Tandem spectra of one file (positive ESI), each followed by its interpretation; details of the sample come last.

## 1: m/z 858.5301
m/z=107.0898 h=68; m/z=131.0861 h=96; m/z=137.0934 h=70; m/z=146.9768 h=74; m/z=184.0714 h=586 ann=C5H15NO4P+; m/z=186.1225 h=76; m/z=207.9975 h=893; m/z=217.0337 h=82 ann=C8H9O7+; m/z=268.0083 h=106; m/z=283.9969 h=90; m/z=305.9760 h=431 ann=C9H7O10P+•; m/z=306.2731 h=106; m/z=313.2611 h=82; m/z=376.2784 h=64; m/z=443.2505 h=98; m/z=477.1745 h=72; m/z=479.3410 h=62; m/z=539.2639 h=82; m/z=552.2483 h=64; m/z=599.5045 h=311 ann=C42H65NO+•; m/z=600.5075 h=104; m/z=626.5349 h=64; m/z=651.4224 h=64; m/z=651.5370 h=166; m/z=671.4849 h=122; m/z=673.4733 h=104; m/z=673.5236 h=305; m/z=674.5436 h=72; m/z=675.5311 h=108 ann=C45H71O4+; m/z=677.5376 h=70; m/z=786.0244 h=98; m/z=854.4899 h=74; m/z=855.5730 h=128; m/z=856.4885 h=219; m/z=856.5813 h=203; m/z=858.5291 h=999 ann=precursor
Annotation: A weak lead: PS 42:9, C48H76NO10P, [M+H]+. This scan alone may not settle the call. Confidence 0.66. Retention 11.1 min.

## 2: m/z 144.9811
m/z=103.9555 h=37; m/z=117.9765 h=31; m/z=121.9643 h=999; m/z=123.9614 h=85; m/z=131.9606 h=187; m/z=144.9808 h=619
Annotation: Reads as inorganic or metal-containing ion. Confidence 0.80. Retention 11.1 min.

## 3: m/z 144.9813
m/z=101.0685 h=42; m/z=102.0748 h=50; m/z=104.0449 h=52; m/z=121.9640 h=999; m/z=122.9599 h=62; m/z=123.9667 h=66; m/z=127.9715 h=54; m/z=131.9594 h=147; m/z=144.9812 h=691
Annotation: Reads as inorganic or metal-containing ion. Confidence 0.80. Retention 11.2 min.

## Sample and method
Species: Mus musculus
Instrument: Bruker impact HD (Q-TOF)
Time: embryonic day 15.5
Data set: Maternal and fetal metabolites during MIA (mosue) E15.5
